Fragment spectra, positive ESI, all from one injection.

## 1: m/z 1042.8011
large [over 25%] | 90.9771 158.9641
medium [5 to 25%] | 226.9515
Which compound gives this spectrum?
Reads as salt cluster ion (C15H11O26F6Na14+). It comes off at 817 s.

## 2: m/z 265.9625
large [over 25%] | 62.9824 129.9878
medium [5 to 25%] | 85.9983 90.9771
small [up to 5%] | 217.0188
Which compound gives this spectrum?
Reads as inorganic or metal-containing ion. It comes off at 832 s.

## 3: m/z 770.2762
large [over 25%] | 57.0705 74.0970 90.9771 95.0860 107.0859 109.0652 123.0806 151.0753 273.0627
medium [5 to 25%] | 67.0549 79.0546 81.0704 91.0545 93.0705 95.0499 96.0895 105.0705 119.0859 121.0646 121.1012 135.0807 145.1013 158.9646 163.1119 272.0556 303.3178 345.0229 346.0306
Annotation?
Fragments with one fitting formula: 163.1119 C11H15O+, 145.1013 C11H13+, 135.0807 C9H11O+, 123.0806 C8H11O+, 121.1012 C9H13+, 121.0646 C8H9O+, 119.0859 C9H11+, 109.0652 C7H9O+, 107.0859 C8H11+, 105.0705 C8H9+, 95.0860 C7H11+, 93.0705 C7H9+, 91.0545 C7H7+, 81.0704 C6H9+, 79.0546 C6H7+, 74.0970 C4H12N+, 57.0705 C4H9+. Formula: undetermined. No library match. It comes off at 695 s.

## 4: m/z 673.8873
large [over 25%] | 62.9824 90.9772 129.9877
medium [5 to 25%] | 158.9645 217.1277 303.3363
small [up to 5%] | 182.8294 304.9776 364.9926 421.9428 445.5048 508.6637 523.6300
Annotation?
Reads as inorganic or metal-containing ion. It comes off at 785 s.

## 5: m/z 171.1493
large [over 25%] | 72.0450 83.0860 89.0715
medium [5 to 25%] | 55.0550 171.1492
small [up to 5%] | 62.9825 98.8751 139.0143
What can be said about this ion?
C9H19N2O+; most likely C9H18N2O as [M+H]+. No structure assigned. It comes off at 760 s.
Fragment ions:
  55.0550 C4H7+ (loss of C5H12N2O)
  72.0450 C3H6NO+ (loss of C6H13N)
  83.0860 C6H11+ (loss of C3H8N2O)
  89.0715 C3H9N2O+ (loss of C6H10)
  171.1492 precursor
Chance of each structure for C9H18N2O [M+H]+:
  3-Cyclohexyl-1,1-dimethylurea, CN(C)C(=O)NC1CCCCC1 (0.15)
  other (0.85)

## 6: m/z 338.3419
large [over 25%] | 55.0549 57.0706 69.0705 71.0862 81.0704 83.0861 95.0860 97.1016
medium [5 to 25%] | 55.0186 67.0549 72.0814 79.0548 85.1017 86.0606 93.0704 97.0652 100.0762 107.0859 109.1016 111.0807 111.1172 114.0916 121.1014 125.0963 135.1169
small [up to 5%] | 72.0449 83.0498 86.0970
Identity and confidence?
Probably FA 22:1 amide, C22H43NO, as [M+H]+. It comes off at 703 s.
Fragment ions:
  55.0186 C3H3O+
  55.0549 C4H7+
  57.0706 C4H9+
  67.0549 C5H7+
  69.0705 C5H9+
  71.0862 C5H11+
  72.0814 C4H10N+
  79.0548 C6H7+
  81.0704 C6H9+
  83.0498 C5H7O+
  83.0861 C6H11+
  85.1017 C6H13+
  86.0606 C4H8NO+
  86.0970 C5H12N+
  93.0704 C7H9+
  95.0860 C7H11+
  97.0652 C6H9O+
  97.1016 C7H13+
  100.0762 C5H10NO+
  107.0859 C8H11+
  109.1016 C8H13+
  111.0807 C7H11O+
  111.1172 C8H15+
  114.0916 C6H12NO+
  121.1014 C9H13+
  125.0963 C8H13O+
  135.1169 C10H15+

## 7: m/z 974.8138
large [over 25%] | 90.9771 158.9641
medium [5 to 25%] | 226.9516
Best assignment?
Reads as salt cluster ion (C14H14O28Na15+). It comes off at 736 s.

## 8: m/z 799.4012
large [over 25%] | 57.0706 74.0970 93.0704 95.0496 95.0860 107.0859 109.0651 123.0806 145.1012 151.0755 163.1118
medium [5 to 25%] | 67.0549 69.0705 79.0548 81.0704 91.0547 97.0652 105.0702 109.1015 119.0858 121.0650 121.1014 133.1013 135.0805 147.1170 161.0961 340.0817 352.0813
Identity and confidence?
Ion formula probably C42H59N2O13+. It comes off at 694 s.
Fragment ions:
  57.0706 C4H9+
  67.0549 C5H7+
  69.0705 C5H9+
  74.0970 C4H12N+
  79.0548 C6H7+
  81.0704 C6H9+
  91.0547 C7H7+
  93.0704 C7H9+
  95.0496 C6H7O+
  95.0860 C7H11+
  97.0652 C6H9O+
  105.0702 C8H9+
  107.0859 C8H11+
  109.0651 C7H9O+
  109.1015 C8H13+
  119.0858 C9H11+
  121.0650 C8H9O+
  121.1014 C9H13+
  123.0806 C8H11O+
  133.1013 C10H13+
  135.0805 C9H11O+
  145.1012 C11H13+
  147.1170 C11H15+
  151.0755 C9H11O2+
  161.0961 C11H13O+
  163.1118 C11H15O+
  340.0817 C18H14NO6+
  352.0813 C19H14NO6+

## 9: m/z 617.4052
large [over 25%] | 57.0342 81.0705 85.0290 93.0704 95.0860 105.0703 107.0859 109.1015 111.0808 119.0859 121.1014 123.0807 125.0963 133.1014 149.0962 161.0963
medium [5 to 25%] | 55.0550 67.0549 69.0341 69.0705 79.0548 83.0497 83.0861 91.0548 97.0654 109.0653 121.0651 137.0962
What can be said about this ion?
Ion formula probably C36H57O8+. It comes off at 687 s.
Fragment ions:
  55.0550 C4H7+
  57.0342 C3H5O+
  67.0549 C5H7+
  69.0341 C4H5O+
  69.0705 C5H9+
  79.0548 C6H7+
  81.0705 C6H9+
  83.0497 C5H7O+
  83.0861 C6H11+
  85.0290 C4H5O2+
  91.0548 C7H7+
  93.0704 C7H9+
  95.0860 C7H11+
  97.0654 C6H9O+
  105.0703 C8H9+
  107.0859 C8H11+
  109.0653 C7H9O+
  109.1015 C8H13+
  111.0808 C7H11O+
  119.0859 C9H11+
  121.0651 C8H9O+
  121.1014 C9H13+
  123.0807 C8H11O+
  125.0963 C8H13O+
  133.1014 C10H13+
  137.0962 C9H13O+
  149.0962 C10H13O+
  161.0963 C11H13O+

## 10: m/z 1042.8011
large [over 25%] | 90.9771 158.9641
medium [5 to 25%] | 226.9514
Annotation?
Reads as salt cluster ion (C15H11O26F6Na14+). It comes off at 739 s.

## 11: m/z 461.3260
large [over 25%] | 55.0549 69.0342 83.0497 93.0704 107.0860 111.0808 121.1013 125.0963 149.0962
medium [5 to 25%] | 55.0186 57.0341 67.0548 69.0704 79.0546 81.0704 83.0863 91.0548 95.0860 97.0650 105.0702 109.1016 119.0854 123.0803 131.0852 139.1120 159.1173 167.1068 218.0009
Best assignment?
Ion formula probably C28H45O5+. It comes off at 687 s.
Fragment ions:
  55.0186 C3H3O+
  55.0549 C4H7+
  57.0341 C3H5O+
  67.0548 C5H7+
  69.0342 C4H5O+
  69.0704 C5H9+
  79.0546 C6H7+
  81.0704 C6H9+
  83.0497 C5H7O+
  83.0863 C6H11+
  91.0548 C7H7+
  93.0704 C7H9+
  95.0860 C7H11+
  97.0650 C6H9O+
  105.0702 C8H9+
  107.0860 C8H11+
  109.1016 C8H13+
  111.0808 C7H11O+
  119.0854 C9H11+
  121.1013 C9H13+
  123.0803 C8H11O+
  125.0963 C8H13O+
  131.0852 C10H11+
  139.1120 C9H15O+
  149.0962 C10H13O+
  159.1173 C12H15+
  167.1068 C10H15O2+

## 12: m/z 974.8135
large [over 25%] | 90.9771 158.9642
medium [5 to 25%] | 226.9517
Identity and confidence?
Reads as salt cluster ion (C14H14O28Na15+). It comes off at 819 s.

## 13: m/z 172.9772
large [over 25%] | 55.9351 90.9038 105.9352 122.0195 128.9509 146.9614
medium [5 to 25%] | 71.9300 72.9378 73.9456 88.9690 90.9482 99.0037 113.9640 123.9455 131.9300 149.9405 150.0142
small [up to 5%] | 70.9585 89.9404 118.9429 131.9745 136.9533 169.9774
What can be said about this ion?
Reads as inorganic or metal-containing ion. It comes off at 839 s.

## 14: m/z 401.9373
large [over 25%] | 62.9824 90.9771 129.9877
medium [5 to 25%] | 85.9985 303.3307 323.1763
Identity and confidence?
Reads as inorganic or metal-containing ion. It comes off at 792 s.

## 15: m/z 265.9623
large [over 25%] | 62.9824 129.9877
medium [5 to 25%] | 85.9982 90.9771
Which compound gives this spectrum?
Reads as inorganic or metal-containing ion. It comes off at 781 s.

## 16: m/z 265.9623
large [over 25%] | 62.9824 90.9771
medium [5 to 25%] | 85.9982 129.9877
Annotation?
Reads as inorganic or metal-containing ion. It comes off at 736 s.

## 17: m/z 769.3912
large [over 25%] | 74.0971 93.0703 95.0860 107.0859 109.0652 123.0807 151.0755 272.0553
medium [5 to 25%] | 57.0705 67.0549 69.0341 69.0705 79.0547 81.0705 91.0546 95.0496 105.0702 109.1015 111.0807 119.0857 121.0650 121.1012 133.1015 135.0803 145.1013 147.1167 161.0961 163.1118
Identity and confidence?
Tentatively CCCNCc1c2c(O)c3c(O)c(C)c4c(c3c1O)C(=O)C(C)(OC=CC(OC)C(C)C(OC(C)=O)C(C)C(O)C(C)C(O)C(C)C=CC=C(C)C(=O)N2)O4 or a related isomer (C41H56N2O12, [M+H]+). It comes off at 710 s.
Fragment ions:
  57.0705 C4H9+
  67.0549 C5H7+
  69.0341 C4H5O+
  69.0705 C5H9+
  74.0971 C4H12N+
  79.0547 C6H7+
  81.0705 C6H9+
  91.0546 C7H7+
  93.0703 C7H9+
  95.0496 C6H7O+
  95.0860 C7H11+
  105.0702 C8H9+
  107.0859 C8H11+
  109.0652 C7H9O+
  109.1015 C8H13+
  111.0807 C7H11O+
  119.0857 C9H11+
  121.0650 C8H9O+
  121.1012 C9H13+
  123.0807 C8H11O+
  133.1015 C10H13+
  135.0803 C9H11O+
  145.1013 C11H13+
  147.1167 C11H15+
  151.0755 C9H11O2+
  161.0961 C11H13O+
  163.1118 C11H15O+
  272.0553 C14H10NO5+
Chance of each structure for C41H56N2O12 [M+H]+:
  CCN(CC)C(=O)COc1cc2c(O)c3c(O)c(C)c4c(c13)C(=O)C(C)(OC=CC(OC)C(C)C(O)C(C)C(O)C(C)C(O)C(C)C=CC=C(C)C(=O)N2)O4 (0.29)
  CCCNCc1c2c(O)c3c(O)c(C)c4c(c3c1O)C(=O)C(C)(OC=CC(OC)C(C)C(OC(C)=O)C(C)C(O)C(C)C(O)C(C)C=CC=C(C)C(=O)N2)O4 (0.07)
  other (0.64)

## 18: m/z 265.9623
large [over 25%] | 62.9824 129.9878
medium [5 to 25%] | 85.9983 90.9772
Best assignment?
Reads as inorganic or metal-containing ion. It comes off at 696 s.

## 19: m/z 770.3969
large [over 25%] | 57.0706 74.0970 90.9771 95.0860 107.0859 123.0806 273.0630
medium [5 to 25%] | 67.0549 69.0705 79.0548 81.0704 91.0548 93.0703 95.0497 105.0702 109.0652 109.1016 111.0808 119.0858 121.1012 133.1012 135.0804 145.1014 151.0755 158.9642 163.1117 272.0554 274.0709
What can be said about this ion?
Fragments with one fitting formula: 163.1117 C11H15O+, 145.1014 C11H13+, 135.0804 C9H11O+, 133.1012 C10H13+, 123.0806 C8H11O+, 121.1012 C9H13+, 119.0858 C9H11+, 111.0808 C7H11O+, 109.1016 C8H13+, 109.0652 C7H9O+, 107.0859 C8H11+, 105.0702 C8H9+, 95.0860 C7H11+, 95.0497 C6H7O+, 93.0703 C7H9+, 91.0548 C7H7+, 81.0704 C6H9+, 79.0548 C6H7+, 74.0970 C4H12N+. Formula: undetermined. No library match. It comes off at 705 s.

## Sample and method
Instrument: Q Exactive HF
Preparation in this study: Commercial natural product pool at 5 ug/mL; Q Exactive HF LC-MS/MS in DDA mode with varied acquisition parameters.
Sample: dose: 5 ug/mL; method: DDA, NCE 50; material: commercial natural products pool
Dataset: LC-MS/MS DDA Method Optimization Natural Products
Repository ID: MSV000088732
